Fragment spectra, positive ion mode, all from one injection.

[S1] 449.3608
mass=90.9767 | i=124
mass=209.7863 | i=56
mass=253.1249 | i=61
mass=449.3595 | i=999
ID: The ion is C26H50NaO4+. Another ion of the same compound would help confirm this. RT 592 s.

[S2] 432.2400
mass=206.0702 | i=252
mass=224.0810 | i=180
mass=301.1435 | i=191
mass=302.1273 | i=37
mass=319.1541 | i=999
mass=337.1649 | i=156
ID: No confident formula. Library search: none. RT 29 s.

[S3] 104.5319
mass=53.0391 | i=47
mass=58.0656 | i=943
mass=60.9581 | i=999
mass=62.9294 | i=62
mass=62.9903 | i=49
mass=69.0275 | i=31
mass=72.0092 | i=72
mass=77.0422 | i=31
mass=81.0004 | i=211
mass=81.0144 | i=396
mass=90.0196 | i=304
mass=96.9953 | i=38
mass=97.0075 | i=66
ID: No confident formula. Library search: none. RT 346 s.

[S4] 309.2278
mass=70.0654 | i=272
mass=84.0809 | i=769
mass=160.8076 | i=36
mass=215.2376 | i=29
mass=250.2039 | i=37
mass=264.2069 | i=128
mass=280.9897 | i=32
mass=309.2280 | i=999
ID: Neutral losses: CH3NO to 264.2069. Candidate ion formulas, none certain: C16H29N4O2+ (78% of fragment height). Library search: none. RT 30 s.

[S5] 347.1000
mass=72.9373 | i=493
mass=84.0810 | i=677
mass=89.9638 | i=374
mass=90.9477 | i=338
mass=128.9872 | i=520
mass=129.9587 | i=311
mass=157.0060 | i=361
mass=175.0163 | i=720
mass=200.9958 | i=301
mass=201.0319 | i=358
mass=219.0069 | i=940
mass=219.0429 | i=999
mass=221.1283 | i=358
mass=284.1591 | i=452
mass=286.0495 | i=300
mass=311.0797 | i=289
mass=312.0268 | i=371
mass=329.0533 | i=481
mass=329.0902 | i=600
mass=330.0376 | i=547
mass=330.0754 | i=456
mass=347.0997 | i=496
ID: Neutral losses: H2O to 329.0902, 2 H2O to 311.0797. Candidate ion formulas, none certain: C13H20N2O7P+ (58% of fragment height); C12H19N4O6S+ (67% of fragment height). The first would be C13H19N2O7P as [M+H]+. If C13H20N2O7P+: peaks explained: 330.0754 C13H17NO7P+, 329.0902 C13H18N2O6P+, 311.0797 C13H16N2O5P+, 286.0495 C11H13NO6P+, 221.1283 C12H17N2O2+, 219.0429 C8H12O5P+, 219.0069 C7H8O6P+, 201.0319 C8H10O4P+, 200.9958 C7H6O5P+, 175.0163 C6H8O4P+, 157.0060 C6H6O3P+, 84.0810 C5H10N+. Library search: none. RT 18 s.

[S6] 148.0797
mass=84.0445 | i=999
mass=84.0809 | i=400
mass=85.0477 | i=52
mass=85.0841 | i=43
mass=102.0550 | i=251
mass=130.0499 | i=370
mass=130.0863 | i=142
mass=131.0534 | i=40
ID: Likely Glutamine, NC(=O)CCC(N)C(=O)O (C5H10N2O3, [M+H]+). What was isolated is the M+1 isotope of that ion. RT 18 s.

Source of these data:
Source given for the study: food fermentation metagenome
Acquired on: Q Exactive
Study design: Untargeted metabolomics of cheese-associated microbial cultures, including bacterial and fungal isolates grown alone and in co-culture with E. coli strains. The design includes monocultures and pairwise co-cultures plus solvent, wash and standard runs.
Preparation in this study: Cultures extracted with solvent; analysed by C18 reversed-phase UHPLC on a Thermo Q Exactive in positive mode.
Method: C18 RP-UHPLC positive, Q Exactive
Study: cheese cultures - Jan 2018
Tags: cheese, bacteria, fungi, untargeted
Repository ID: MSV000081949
